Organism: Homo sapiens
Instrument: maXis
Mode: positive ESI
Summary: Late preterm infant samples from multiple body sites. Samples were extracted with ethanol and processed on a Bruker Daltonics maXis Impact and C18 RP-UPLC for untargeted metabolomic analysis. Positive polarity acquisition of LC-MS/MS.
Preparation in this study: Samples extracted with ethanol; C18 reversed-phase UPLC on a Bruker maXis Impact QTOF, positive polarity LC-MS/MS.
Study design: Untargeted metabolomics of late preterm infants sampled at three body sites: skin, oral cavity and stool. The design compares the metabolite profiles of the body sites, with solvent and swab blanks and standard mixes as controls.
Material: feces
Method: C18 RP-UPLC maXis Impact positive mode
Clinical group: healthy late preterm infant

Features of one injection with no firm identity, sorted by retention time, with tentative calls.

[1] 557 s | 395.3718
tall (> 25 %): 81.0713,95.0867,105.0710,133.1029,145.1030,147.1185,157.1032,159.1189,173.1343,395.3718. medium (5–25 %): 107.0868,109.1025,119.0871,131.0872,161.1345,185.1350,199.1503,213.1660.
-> Ion formula probably C29H47+. Confidence 0.88.
Possible structures (probability): 0.19 Ikshusterol, CCC(CCC(C)C1CCC2C3C(O)C=C4CC(O)CCC4(C)C3CCC12C)C(C)C as [M+H-2H2O]+; 0.04 Stigmast-4-ene-3,6-diol, CCC(CCC(C)C1CCC2C3CC(O)C4=CC(O)CCC4(C)C3CCC12C)C(C)C as [M+H-2H2O]+; 0.04 CCC(CCC(C)C1CCC2C3C=CC4=CC=CCC4(C)C3CCC12C)C(C)C as [M+H]+; 0.73 not listed
Peak assignments: 81.0713 C6H9+; 95.0867 C7H11+; 105.0710 C8H9+; 107.0868 C8H11+; 109.1025 C8H13+; 119.0871 C9H11+; 131.0872 C10H11+; 133.1029 C10H13+; 145.1030 C11H13+; 147.1185 C11H15+; 157.1032 C12H13+; 159.1189 C12H15+; 161.1345 C12H17+; 173.1343 C13H17+; 185.1350 C14H17+; 199.1503 C15H19+; 213.1660 C16H21+; 395.3718 C29H47+ (precursor)

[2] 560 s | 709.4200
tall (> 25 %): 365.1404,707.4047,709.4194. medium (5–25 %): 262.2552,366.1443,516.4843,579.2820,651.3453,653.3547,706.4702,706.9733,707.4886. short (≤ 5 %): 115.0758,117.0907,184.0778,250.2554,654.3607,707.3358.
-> Neutral losses: C4H8 to 653.3547.

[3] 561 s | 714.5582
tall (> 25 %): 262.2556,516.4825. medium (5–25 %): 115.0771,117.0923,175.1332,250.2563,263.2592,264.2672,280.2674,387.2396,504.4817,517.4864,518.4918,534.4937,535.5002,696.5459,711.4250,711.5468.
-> Tentatively the lipid HexCer 34:2;O3 (C40H75NO9, [M+H]+). Confidence 0.93.
Peak assignments: 115.0771 C6H11O2+; 117.0923 C6H13O2+; 175.1332 C9H19O3+; 250.2563 C17H32N+; 262.2556 C18H32N+; 280.2674 C18H34NO+; 387.2396 C20H35O7+; 504.4817 C33H62NO2+; 516.4825 C34H62NO2+; 534.4937 C34H64NO3+; 696.5459 C40H74NO8+ (H2O lost)

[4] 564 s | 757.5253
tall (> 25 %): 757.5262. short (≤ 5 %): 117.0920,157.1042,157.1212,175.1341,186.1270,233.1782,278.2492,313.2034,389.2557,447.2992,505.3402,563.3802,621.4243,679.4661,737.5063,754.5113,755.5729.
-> Ion formula probably C42H75N2NaO6P+. Another ion of the same compound would help confirm this. Confidence 0.85.
Peak assignments: 117.0920 C6H13O2+; 175.1341 C9H19O3+; 186.1270 C11H17NNa+; 757.5262 C42H75N2NaO6P+ (precursor)

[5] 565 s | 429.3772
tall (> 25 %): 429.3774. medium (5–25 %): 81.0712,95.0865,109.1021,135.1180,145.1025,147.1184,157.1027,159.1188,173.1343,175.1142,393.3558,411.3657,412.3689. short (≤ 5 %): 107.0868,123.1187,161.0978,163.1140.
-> [M+H]+ of C29H48O2; a weak lead is CCC(CCC(C)C1CCC2C3C(=O)C=C4CC(O)CCC4(C)C3CCC12C)C(C)C or something close to it. Confidence 0.51.
Possible structures for C29H48O2 [M+H]+ (probability): 0.24 CCC(CCC(C)C1CCC2C3C(=O)C=C4CC(O)CCC4(C)C3CCC12C)C(C)C; 0.10 6alpha-hydroxystigmast-4-en-3-one, CCC(CCC(C)C1CCC2C3CC(O)C4=CC(=O)CCC4(C)C3CCC12C)C(C)C; 0.05 CCC(CCC(C)C1CCC2C3C(C=O)=C4CC(O)CCC4(C)C3CCC12C)C(C)C; 0.61 not listed
Peak assignments: 81.0712 C6H9+; 95.0865 C7H11+; 107.0868 C8H11+; 109.1021 C8H13+; 123.1187 C9H15+; 135.1180 C10H15+; 145.1025 C11H13+; 147.1184 C11H15+; 157.1027 C12H13+; 159.1188 C12H15+; 161.0978 C11H13O+; 163.1140 C11H15O+; 173.1343 C13H17+; 175.1142 C12H15O+; 393.3558 C29H45+ (2 H2O lost); 411.3657 C29H47O+ (H2O lost); 429.3774 C29H49O2+ (precursor)

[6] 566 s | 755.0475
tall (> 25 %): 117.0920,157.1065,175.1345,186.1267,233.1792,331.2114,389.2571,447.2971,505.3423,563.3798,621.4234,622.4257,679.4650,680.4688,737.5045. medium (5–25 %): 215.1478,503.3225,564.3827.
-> Unassigned.

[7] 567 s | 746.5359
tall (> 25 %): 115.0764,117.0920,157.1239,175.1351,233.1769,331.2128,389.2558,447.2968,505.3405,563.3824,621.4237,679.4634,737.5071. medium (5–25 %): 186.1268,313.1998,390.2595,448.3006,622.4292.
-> No confident match or formula.

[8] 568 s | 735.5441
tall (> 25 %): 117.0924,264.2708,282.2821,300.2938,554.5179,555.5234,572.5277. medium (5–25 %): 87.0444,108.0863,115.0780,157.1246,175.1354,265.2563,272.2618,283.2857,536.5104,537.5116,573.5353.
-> Ion formula probably C42H76N2O6P+. This scan alone may not settle the call. Confidence 0.76.
Peak assignments: 87.0444 C4H7O2+; 115.0780 C6H11O2+; 117.0924 C6H13O2+; 157.1246 C9H17O2+; 175.1354 C9H19O3+; 264.2708 C18H34N+; 265.2563 C18H33O+; 272.2618 C16H34NO2+; 282.2821 C18H36NO+; 300.2938 C18H38NO2+; 536.5104 C34H66NO3+

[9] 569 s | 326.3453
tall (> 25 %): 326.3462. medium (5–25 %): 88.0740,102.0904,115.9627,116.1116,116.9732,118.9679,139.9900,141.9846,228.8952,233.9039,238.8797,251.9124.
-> Ion formula probably C21H44NO+. This scan alone may not settle the call.

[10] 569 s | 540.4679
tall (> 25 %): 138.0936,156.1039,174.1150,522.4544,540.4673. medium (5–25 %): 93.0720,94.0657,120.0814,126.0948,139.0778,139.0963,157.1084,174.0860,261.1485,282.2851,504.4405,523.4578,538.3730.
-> Probably Cer 32:2;O4, C32H61NO5, as [M+H]+. This scan alone may not settle the call. Confidence 0.79.
Peak assignments: 93.0720 C7H9+; 94.0657 C6H8N+; 120.0814 C8H10N+; 138.0936 C8H12NO+; 139.0778 C8H11O2+; 156.1039 C8H14NO2+; 174.1150 C8H16NO3+; 261.1485 C16H21O3+; 504.4405 C32H58NO3+ (2 H2O lost); 522.4544 C32H60NO4+ (H2O lost); 540.4673 C32H62NO5+ (precursor)

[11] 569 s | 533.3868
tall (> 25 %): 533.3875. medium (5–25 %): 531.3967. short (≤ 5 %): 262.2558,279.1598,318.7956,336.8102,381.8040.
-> Ion formula probably C30H54NaO6+. Another ion of the same compound would help confirm this.

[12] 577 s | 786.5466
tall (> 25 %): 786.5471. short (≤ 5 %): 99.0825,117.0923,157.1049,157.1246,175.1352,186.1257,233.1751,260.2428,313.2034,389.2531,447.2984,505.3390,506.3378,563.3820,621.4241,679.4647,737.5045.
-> Ion formula probably C44H78NNaO7P+. Another ion of the same compound would help confirm this.

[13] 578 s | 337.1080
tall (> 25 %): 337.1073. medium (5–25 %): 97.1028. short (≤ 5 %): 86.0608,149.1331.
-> Ion formula probably C18H18NaO5+. This scan alone may not settle the call.

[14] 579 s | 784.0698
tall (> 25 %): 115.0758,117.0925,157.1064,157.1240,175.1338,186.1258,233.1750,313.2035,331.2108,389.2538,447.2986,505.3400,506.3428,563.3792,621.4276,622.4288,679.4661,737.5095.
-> Unknown.

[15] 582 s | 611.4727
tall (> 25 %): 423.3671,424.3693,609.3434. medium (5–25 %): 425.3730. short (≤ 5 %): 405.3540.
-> C39H63O5+; most likely C39H62O5 as [M+H]+. No structure assigned. Class: Prenol lipids. This scan alone may not settle the call. Confidence 0.81.
Peak assignments: 405.3540 C30H45+; 423.3671 C30H47O+

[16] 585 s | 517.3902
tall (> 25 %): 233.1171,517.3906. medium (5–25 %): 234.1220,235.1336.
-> C30H54NaO5+; most likely C30H54O5 as [M+Na]+. No structure assigned. Another ion of the same compound would help confirm this. Confidence 0.72.

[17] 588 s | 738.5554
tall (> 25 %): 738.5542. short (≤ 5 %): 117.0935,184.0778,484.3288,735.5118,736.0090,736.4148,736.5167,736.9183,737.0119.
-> The ion is C40H77NNaO9+. Another ion of the same compound would help confirm this.

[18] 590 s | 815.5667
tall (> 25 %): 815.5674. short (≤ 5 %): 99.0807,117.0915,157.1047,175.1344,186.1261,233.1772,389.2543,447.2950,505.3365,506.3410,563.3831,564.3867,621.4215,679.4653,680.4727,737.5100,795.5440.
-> Ion formula probably C46H81NaO8P+. Another ion of the same compound would help confirm this. Confidence 0.78.
Peak assignments: 99.0807 C6H11O+; 117.0915 C6H13O2+; 175.1344 C9H19O3+; 233.1772 C12H25O4+; 563.3831 C31H57NaO5P+; 737.5100 C40H75NaO8P+ (C6H6 lost); 815.5674 C46H81NaO8P+ (precursor)

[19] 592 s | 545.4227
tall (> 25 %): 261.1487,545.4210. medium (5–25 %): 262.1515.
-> C32H58NaO5+; most likely C32H58O5 as [M+Na]+. No structure assigned. Confidence 0.87.
Possible structures for C32H58O5 [M+Na]+ (probability): 0.04 CCCCCCCCCCCCCCCCCC(=O)OC1CCC(C)C23OC(C)C(CC(O)C12C)C3O (in silico); 0.03 CCCCCCCCCCCCCCCCCC(=O)OC1CCC(O)C2CC(=O)OC(C)CCCCC12 (in silico); 0.03 CCCCCCCCCCCCCCCCCOC1OC2OC3(C)CCC4C(C)CCC(C1C)C24OO3 (in silico); 0.90 not listed

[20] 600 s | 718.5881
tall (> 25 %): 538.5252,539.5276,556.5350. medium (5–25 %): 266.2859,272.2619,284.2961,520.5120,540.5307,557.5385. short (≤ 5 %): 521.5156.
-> Tentatively the lipid HexCer 34:0;O3 (C40H79NO9, [M+H]+). Confidence 0.57.
Peak assignments: 266.2859 C18H36N+; 272.2619 C16H34NO2+; 284.2961 C18H38NO+; 520.5120 C34H66NO2+; 538.5252 C34H68NO3+; 556.5350 C34H70NO4+

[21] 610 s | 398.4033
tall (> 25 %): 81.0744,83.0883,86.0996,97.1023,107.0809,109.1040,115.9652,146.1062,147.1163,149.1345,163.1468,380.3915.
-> The ion is C25H52NO2+. This scan alone may not settle the call.

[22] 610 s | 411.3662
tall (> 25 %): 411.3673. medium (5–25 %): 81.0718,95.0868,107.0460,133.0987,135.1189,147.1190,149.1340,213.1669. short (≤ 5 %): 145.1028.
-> Ion formula probably C29H47O+. Confidence 0.72.
Possible structures (probability): 0.09 2,4-Methylene cholesterol, C=C1CC2(C)C(=CCC3C2CCC2(C)C(C(C)CCCC(C)C)CCC32)C(=C)C1O as [M+H]+; 0.04 Saringosterol, C=CC(O)(CCC(C)C1CCC2C3CC=C4CC(O)CCC4(C)C3CCC12C)C(C)C as [M+H-H2O]+; 0.03 CC(=O)C(CCC(C)C1CCC2C3C=CC4=CCCCC4(C)C3CCC12C)C(C)C as [M+H]+; 0.84 not listed
Peak assignments: 81.0718 C6H9+; 95.0868 C7H11+; 135.1189 C10H15+; 145.1028 C11H13+; 147.1190 C11H15+; 149.1340 C11H17+; 213.1669 C16H21+; 411.3673 C29H47O+ (precursor)

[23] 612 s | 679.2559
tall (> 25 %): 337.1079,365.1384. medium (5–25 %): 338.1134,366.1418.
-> Ranked ion formulas (unconfirmed): C40H39O10+ (score 0.12, explains 91%).

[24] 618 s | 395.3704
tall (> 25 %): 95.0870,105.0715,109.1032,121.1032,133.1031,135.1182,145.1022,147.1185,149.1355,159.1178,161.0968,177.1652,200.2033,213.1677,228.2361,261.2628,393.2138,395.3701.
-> Ion formula probably C29H47+. Confidence 0.76.
Peak assignments: 95.0870 C7H11+; 105.0715 C8H9+; 109.1032 C8H13+; 121.1032 C9H13+; 133.1031 C10H13+; 135.1182 C10H15+; 145.1022 C11H13+; 147.1185 C11H15+; 159.1178 C12H15+; 177.1652 C13H21+; 213.1677 C16H21+; 395.3701 C29H47+ (precursor)

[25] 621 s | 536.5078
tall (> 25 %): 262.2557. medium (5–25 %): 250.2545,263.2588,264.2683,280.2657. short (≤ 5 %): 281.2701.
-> Tentatively the lipid Cer 34:2;O2 (C34H65NO3, [M+H]+). Confidence 0.54.
Peak assignments: 250.2545 C17H32N+; 262.2557 C18H32N+; 264.2683 C18H34N+; 280.2657 C18H34NO+
